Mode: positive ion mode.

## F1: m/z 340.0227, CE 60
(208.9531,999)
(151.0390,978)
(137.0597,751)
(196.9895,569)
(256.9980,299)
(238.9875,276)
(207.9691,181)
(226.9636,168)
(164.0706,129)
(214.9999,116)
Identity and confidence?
Probably not a sample metabolite as such: calcium adduct ion, CaC8H15N3O7Cl+.

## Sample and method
Study organism: Homo sapiens
Data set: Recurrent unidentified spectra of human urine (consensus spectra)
